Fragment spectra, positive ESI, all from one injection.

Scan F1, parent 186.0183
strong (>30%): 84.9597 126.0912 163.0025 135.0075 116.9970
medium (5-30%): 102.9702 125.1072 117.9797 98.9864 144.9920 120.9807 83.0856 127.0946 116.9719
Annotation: Reads as inorganic or metal-containing ion. This scan alone may not settle the call. (p = 0.78). Retention time: 6.8 min.

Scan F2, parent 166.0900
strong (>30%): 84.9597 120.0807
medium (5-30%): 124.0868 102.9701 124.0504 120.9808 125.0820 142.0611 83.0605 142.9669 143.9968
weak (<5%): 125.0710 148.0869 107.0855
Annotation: Unassigned. Retention time: 6.8 min.

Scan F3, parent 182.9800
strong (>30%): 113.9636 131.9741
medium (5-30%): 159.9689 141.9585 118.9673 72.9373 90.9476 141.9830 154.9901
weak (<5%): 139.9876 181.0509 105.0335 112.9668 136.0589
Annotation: Reads as inorganic or metal-containing ion. (p = 0.80). Retention time: 6.8 min.

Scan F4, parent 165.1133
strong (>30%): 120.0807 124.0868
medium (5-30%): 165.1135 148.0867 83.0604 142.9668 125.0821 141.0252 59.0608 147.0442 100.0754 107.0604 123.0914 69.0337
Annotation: Composition C8H13N4+; not identified further. Retention time: 6.8 min.

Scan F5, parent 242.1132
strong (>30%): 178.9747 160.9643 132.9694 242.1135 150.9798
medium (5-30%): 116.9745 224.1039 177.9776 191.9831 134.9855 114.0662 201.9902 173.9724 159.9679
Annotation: Reads as inorganic or metal-containing ion. (p = 0.80). Retention time: 6.8 min.

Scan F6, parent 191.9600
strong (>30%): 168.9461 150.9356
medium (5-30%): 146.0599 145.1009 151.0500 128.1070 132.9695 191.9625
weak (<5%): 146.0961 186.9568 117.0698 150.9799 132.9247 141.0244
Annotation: No annotation. Retention time: 6.9 min.

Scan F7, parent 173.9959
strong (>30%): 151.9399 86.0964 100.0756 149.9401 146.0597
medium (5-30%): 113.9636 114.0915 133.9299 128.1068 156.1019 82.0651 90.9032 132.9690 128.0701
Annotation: No annotation. Retention time: 6.9 min.

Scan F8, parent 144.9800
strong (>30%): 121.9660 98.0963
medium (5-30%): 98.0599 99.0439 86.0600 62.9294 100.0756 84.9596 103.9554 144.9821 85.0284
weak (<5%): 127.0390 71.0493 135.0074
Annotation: Reads as inorganic or metal-containing ion. This scan alone may not settle the call. (p = 0.78). Retention time: 6.9 min.

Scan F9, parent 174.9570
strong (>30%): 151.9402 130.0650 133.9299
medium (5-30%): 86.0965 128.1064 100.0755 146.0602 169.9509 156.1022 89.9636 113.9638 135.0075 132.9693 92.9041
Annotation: Not annotated. Retention time: 6.9 min.

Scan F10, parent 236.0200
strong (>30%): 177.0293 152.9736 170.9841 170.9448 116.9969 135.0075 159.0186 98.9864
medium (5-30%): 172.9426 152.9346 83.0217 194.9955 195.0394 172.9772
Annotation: Reads as inorganic or metal-containing ion. (p = 0.80). Retention time: 6.9 min.

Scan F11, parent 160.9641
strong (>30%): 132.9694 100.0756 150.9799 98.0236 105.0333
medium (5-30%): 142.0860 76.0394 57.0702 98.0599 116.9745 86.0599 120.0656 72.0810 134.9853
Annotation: Precursor loses CO to 132.9694, CO2 to 116.9745. Retention time: 6.9 min.

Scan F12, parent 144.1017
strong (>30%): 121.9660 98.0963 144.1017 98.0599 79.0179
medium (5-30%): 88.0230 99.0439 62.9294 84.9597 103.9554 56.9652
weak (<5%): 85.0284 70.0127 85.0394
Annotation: Composition C7H14NO2+; not identified further. (p = 0.95). Retention time: 6.9 min.
Annotated peaks: 144.1017 = precursor; 99.0439 = C5H7O2+ loss of C2H7N; 98.0963 = C6H12N+ loss of CH2O2; 98.0599 = C5H8NO+ loss of C2H6O; 85.0284 = C4H5O2+ loss of C3H9N; 79.0179 = C5H3O+ loss of C2H11NO

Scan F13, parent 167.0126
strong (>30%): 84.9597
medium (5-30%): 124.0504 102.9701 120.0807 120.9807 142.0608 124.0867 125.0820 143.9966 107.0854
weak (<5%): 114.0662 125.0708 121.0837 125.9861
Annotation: Reads as inorganic or metal-containing ion. This scan alone may not settle the call. (p = 0.78). Retention time: 6.9 min.

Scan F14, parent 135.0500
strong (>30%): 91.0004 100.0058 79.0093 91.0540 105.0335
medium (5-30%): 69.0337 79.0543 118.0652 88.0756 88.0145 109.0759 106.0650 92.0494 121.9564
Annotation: Not annotated. Retention time: 7.0 min.

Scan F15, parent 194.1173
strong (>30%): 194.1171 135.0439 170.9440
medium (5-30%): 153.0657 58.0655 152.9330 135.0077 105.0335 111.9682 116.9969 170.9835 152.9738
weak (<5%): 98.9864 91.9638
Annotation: Composition C11H16NO2+; not identified further. Retention time: 7.0 min.

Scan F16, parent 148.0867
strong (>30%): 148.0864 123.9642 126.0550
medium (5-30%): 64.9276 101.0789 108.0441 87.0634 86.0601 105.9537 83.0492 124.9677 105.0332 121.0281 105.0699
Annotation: Ion formula probably C8H10N3+. Another ion of the same compound would help confirm this. Some main peaks are unassigned, so the spectrum may be mixed. Retention time: 7.0 min.

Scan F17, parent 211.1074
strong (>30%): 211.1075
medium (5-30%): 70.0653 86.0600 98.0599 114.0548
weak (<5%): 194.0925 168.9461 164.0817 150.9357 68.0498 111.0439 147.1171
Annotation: Tentatively Cyclic-Pro-hyp, O=C1C2CC(O)CN2C(=O)C2CCCN12 or a related isomer (C10H14N2O3, [M+H]+). (p = 0.61). Retention time: 7.0 min.
Annotated peaks: 211.1075 = precursor; 114.0548 = C5H8NO2+ loss of C5H7NO; 98.0599 = C5H8NO+; 86.0600 = C4H8NO+; 70.0653 = C4H8N+
Chance of each structure for C10H14N2O3 [M+H]+: Cyclic-Pro-hyp, O=C1C2CC(O)CN2C(=O)C2CCCN12 (61%); none of these (39%)

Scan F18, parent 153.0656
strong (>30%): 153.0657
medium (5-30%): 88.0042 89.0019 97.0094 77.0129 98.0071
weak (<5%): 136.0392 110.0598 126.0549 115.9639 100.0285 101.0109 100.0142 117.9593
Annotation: Composition C7H9N2O2+; not identified further. Retention time: 7.0 min.

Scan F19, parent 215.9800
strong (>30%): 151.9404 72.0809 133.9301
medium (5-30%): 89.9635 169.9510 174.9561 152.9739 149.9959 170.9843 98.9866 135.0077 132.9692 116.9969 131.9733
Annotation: Reads as inorganic or metal-containing ion. (p = 0.80). Retention time: 7.0 min.

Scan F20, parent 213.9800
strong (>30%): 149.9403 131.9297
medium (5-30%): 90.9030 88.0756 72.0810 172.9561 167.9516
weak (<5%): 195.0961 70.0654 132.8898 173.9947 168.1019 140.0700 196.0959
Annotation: Reads as inorganic or metal-containing ion. (p = 0.80). Retention time: 7.0 min.

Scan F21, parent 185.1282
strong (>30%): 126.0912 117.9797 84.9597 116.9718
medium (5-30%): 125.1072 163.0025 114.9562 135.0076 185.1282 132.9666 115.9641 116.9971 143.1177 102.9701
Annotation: C9H17N2O2+; most likely C9H16N2O2 as [M+H]+. No structure assigned. Some main peaks are unassigned, so the spectrum may be mixed. Retention time: 7.0 min.

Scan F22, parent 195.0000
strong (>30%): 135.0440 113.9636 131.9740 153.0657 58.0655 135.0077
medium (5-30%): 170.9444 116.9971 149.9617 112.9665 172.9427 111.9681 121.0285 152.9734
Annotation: No annotation. Retention time: 7.1 min.

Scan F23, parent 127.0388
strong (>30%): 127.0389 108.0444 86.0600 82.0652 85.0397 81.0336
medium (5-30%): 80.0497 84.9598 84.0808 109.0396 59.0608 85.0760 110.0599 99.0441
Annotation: Precursor loses CO to 99.0441, CH2O2 to 81.0336. Small ions: 99.0441 C5H7O2+, 85.0397 C3H5N2O+, 81.0336 C5H5O+. Retention time: 7.1 min.

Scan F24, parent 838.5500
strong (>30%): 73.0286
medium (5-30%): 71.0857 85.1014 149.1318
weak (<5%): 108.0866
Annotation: Tentatively CCCCCCCCCc1ccc(OCCOCCOCCOCCOCCOCCOCCOCCOCCOCCOCCOCCOCC(=O)OC)cc1 or a related isomer (C42H76O15, [M+NH4]+). This scan alone may not settle the call. (p = 0.51). Retention time: 7.1 min.
Annotated peaks: 149.1318 = C11H17+; 85.1014 = C6H13+; 73.0286 = C3H5O2+; 71.0857 = C5H11+
Chance of each structure for C42H76O15 [M+NH4]+: CCCCCCCCCc1ccc(OCCOCCOCCOCCOCCOCCOCCOCCOCCOCCOCCOCCOCCC(=O)O)cc1 (14%); CCCCCCCCCc1ccc(OCCOCCOCCOCCOCCOCCOCCOCCOCCOCCOCCOCCOCCOC=O)cc1 (in silico) (9%); CCCCCCCCCc1ccc(OCCOCCOCCOCCOCCOCCOCCOCCOCCOCCOCCOCCOCC(=O)OC)cc1 (4%); none of these (73%)

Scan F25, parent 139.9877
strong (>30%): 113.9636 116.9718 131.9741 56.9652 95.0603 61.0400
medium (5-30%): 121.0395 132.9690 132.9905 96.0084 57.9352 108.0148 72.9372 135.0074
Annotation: Reads as inorganic or metal-containing ion. This scan alone may not settle the call. (p = 0.78). Retention time: 7.1 min.

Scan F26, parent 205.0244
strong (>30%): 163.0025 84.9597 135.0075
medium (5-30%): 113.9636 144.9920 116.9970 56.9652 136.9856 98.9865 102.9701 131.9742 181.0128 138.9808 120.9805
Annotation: Reads as inorganic or metal-containing ion. (p = 0.80). Retention time: 7.1 min.

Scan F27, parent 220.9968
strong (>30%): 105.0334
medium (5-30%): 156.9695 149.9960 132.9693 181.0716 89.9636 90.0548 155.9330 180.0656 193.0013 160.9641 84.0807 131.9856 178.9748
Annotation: Unassigned. Retention time: 7.1 min.

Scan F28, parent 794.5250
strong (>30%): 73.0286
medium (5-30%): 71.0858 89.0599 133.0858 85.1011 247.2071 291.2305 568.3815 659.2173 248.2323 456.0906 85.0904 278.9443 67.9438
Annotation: C40H76NO14+; most likely C40H72O14 as [M+NH4]+. No structure assigned. (p = 0.79). Retention time: 7.1 min.
Annotated peaks: 291.2305 = C19H31O2+; 133.0858 = C6H13O3+; 89.0599 = C4H9O2+; 85.1011 = C6H13+; 73.0286 = C3H5O2+; 71.0858 = C5H11+
Chance of each structure for C40H72O14 [M+NH4]+: CCCCCCCCCc1ccc(OCCOCCOCCOCCOCCOCCOCCOCCOCCOCCOCCOCC(=O)OC)cc1 (12%); CCCCCCCCCc1ccc(OCCOCCOCCOCCOCCOCCOCCOCCOCCOCCOCCOCCC(=O)O)cc1 (10%); CCCCCCCCCc1ccc(OCCOCCOCCOCCOCCOCCOCCOCCOCCOCCOCCOCCOC=O)cc1 (in silico) (6%); none of these (72%)

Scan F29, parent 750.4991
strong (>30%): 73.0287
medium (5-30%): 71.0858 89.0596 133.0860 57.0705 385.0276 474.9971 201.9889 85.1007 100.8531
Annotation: C38H72NO13+; most likely C38H68O13 as [M+NH4]+. No structure assigned. (p = 0.83). Retention time: 7.1 min.
Annotated peaks: 133.0860 = C6H13O3+; 89.0596 = C4H9O2+; 85.1007 = C6H13+; 73.0287 = C3H5O2+; 71.0858 = C5H11+; 57.0705 = C4H9+
Chance of each structure for C38H68O13 [M+NH4]+: CCCCCCCCCc1ccc(OCCOCCOCCOCCOCCOCCOCCOCCOCCOCCOCCC(=O)O)cc1 (13%); CCCCCCCCCc1ccc(OCCOCCOCCOCCOCCOCCOCCOCCOCCOCCOCC(=O)OC)cc1 (10%); CCCCCCCCCc1ccc(OCCOCCOCCOCCOCCOCCOCCOCCOCCOCCOCCOC=O)cc1 (in silico) (10%); none of these (67%)

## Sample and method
Organism or sample type: Homo sapiens
Instrument: Q Exactive
Study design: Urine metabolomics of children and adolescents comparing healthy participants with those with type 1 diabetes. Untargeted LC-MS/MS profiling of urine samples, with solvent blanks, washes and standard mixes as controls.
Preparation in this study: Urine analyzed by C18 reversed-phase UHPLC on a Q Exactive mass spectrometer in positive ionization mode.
Method: C18 RP-UHPLC positive mode, Q Exactive
Clinical group: type 1 diabetes
Material: urine
Study: SEED Grants - - Urine
Repository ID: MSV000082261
